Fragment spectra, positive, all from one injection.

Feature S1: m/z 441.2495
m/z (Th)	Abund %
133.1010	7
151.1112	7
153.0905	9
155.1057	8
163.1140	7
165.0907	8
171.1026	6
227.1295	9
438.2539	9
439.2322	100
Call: By mass alone: 133.1010 C10H13+. Tentative formulas, best first: C24H33N4O4+, score 0.13. tR 5.8 min.

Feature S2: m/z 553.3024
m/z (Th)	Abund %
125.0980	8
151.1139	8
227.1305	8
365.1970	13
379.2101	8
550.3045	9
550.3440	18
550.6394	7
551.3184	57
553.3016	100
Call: No annotation. tR 7.1 min.

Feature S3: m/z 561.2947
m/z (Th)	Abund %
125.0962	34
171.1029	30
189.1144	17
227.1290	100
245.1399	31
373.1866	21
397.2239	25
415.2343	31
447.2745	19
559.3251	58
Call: Mass differences fit C6H10O4 to 415.2343. tR 5.9 min.

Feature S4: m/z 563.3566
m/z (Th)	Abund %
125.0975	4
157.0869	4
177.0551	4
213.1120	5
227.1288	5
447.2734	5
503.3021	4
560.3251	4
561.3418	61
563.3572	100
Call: Tentative formulas, best first: C32H51O8+, score 0.49. tR 5.8 min.

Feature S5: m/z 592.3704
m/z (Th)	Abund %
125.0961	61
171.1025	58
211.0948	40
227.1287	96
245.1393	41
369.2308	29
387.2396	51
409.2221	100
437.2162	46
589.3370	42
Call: The ion is C29H54NO11+. Class: Glycerolipids. Another ion of the same compound would help confirm this. tR 6.3 min.
Peaks: 125.0961: C8H13O+; 171.1025: C9H15O3+; 211.0948: C11H15O4+; 227.1287: C12H19O4+; 245.1393: C12H21O5+; 387.2396: C20H35O7+

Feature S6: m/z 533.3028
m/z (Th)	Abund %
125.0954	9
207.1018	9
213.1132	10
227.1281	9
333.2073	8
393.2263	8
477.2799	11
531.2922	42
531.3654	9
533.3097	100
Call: Not annotated. tR 5.7 min.

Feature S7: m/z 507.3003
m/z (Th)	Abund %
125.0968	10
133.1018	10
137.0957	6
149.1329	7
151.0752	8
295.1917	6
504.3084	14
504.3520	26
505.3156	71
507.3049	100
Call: By mass alone: 149.1329 C11H17+, 133.1018 C10H13+, 125.0968 C8H13O+. tR 7.5 min.

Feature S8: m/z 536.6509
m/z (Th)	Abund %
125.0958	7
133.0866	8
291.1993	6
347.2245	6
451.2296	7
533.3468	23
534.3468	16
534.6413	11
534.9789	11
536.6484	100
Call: Not annotated. tR 7.4 min.

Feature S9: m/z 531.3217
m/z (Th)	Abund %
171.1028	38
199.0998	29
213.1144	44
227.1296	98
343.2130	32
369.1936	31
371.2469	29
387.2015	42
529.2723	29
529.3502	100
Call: Unknown. tR 7.2 min.

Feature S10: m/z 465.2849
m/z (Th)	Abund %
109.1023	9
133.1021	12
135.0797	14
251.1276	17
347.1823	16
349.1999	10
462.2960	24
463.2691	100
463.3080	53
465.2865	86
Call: By mass alone: 133.1021 C10H13+, 109.1023 C8H13+. tR 6.9 min.

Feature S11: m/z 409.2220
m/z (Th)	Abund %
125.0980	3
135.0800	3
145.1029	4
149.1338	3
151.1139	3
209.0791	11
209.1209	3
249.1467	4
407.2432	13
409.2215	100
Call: No confident match or formula. tR 6.4 min.

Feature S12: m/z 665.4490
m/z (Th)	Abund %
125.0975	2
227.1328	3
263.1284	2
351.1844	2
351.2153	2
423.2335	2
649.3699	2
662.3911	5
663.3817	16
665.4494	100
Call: Unassigned. tR 7.1 min.

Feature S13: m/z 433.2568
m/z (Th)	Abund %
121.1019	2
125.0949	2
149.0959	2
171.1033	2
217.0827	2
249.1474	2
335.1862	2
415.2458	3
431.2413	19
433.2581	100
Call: Tentative composition C25H37O6+. This scan alone may not settle the call. tR 5.9 min.
Peaks: 121.1019: C9H13+; 125.0949: C8H13O+; 149.0959: C10H13O+; 249.1474: C15H21O3+ (C10H16O3 lost); 335.1862: C19H27O5+ (C6H10O lost); 415.2458: C25H35O5+ (H2O lost); 433.2581: C25H37O6+ precursor

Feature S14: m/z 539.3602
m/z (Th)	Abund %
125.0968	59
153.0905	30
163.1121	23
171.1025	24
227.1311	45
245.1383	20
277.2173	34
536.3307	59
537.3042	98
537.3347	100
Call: By mass alone: 125.0968 C8H13O+. tR 6.0 min.

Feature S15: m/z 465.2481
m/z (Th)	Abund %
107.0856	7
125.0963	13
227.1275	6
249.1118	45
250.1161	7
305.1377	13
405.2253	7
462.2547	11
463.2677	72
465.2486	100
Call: By mass alone: 107.0856 C8H11+. tR 5.6 min.

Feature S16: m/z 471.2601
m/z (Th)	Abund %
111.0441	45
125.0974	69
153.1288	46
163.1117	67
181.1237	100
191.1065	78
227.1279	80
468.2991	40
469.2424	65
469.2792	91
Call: No confident match or formula. tR 5.5 min.

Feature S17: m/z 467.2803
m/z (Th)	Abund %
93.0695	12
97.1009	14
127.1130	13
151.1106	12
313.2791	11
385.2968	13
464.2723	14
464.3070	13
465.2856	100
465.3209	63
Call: Tentative composition C27H40NaO5+. Another ion of the same compound would help confirm this. Some main peaks are unassigned, so the spectrum may be mixed. tR 7.2 min.

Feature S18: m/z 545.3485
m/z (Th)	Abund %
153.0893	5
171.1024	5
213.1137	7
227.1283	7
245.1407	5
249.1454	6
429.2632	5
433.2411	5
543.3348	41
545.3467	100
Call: Unassigned. tR 6.9 min.

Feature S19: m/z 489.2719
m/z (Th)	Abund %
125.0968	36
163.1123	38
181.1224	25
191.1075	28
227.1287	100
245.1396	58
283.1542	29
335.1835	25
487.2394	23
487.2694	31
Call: Tentative composition C24H41O10+. tR 5.5 min.
Peaks: 125.0968: C8H13O+; 163.1123: C11H15O+; 181.1224: C11H17O2+; 191.1075: C12H15O2+; 227.1287: C12H19O4+; 245.1396: C12H21O5+; 283.1542: C15H23O5+

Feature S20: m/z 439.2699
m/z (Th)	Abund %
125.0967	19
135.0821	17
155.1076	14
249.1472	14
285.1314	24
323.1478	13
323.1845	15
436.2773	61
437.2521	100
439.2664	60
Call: By mass alone: 155.1076 C9H15O2+, 125.0967 C8H13O+. tR 6.0 min.

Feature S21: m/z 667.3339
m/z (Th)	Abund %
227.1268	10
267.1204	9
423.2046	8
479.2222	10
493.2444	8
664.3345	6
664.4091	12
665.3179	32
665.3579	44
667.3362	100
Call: No confident match or formula. tR 6.3 min.

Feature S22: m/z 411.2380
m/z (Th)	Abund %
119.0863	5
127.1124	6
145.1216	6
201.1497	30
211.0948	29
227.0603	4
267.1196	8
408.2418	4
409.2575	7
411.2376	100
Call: Tentative composition C20H36NaO7+. tR 6.6 min.
Peaks: 119.0863: C9H11+; 127.1124: C8H15O+; 145.1216: C8H17O2+; 201.1497: C11H21O3+; 267.1196: C12H20NaO5+ (C8H16O2 lost); 411.2376: C20H36NaO7+ precursor

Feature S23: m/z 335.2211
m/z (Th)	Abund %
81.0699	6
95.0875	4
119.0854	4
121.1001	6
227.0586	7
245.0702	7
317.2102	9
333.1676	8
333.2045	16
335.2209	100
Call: C20H31O4+; most likely C20H30O4 as [M+H]+. No structure assigned. tR 6.0 min.

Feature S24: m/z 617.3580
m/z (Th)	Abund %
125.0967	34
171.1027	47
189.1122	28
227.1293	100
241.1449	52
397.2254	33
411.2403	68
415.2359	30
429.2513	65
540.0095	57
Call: Tentative composition C31H53O12+. tR 6.6 min.
Peaks: 125.0967: C8H13O+; 171.1027: C9H15O3+; 189.1122: C9H17O4+; 227.1293: C12H19O4+; 241.1449: C13H21O4+; 411.2403: C22H35O7+; 429.2513: C22H37O8+ (C9H16O4 lost)

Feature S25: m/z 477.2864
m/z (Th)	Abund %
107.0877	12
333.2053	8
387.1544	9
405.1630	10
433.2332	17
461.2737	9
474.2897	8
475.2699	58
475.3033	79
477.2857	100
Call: No confident match or formula. tR 6.9 min.

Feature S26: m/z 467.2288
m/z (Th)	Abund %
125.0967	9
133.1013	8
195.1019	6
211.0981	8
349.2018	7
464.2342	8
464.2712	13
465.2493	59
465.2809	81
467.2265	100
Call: By mass alone: 133.1013 C10H13+, 125.0967 C8H13O+. tR 5.6 min.

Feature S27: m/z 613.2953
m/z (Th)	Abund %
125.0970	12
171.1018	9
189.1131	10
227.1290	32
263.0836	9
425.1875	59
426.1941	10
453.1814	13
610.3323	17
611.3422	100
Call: Tentative composition C29H50KO11+. Another ion of the same compound would help confirm this. Some main peaks are unassigned, so the spectrum may be mixed. tR 6.3 min.

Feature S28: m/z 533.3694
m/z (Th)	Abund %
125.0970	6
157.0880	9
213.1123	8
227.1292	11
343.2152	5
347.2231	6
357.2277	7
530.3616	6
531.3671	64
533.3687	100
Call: By mass alone: 125.0970 C8H13O+. tR 7.1 min.

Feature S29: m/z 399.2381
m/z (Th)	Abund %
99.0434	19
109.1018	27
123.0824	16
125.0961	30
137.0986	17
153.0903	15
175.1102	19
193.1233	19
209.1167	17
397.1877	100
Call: By mass alone: 109.1018 C8H13+. tR 5.8 min.

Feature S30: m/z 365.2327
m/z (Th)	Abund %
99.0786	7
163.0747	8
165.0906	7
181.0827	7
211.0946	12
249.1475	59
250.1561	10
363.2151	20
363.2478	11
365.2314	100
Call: Tentative composition C21H33O5+. tR 6.5 min.
Peaks: 163.0747: C10H11O2+; 165.0906: C10H13O2+; 211.0946: C11H15O4+ (C10H18O lost); 249.1475: C15H21O3+ (C6H12O2 lost); 365.2314: C21H33O5+ precursor

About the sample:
Organism or sample type: Homo sapiens
Mass spectrometer: maXis
Preparation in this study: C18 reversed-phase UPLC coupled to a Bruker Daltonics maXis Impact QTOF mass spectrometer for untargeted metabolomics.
Method: C18 RP-UPLC, Bruker maXis Impact
Dataset: ONR Fecal match - ONR Plasma match
Repository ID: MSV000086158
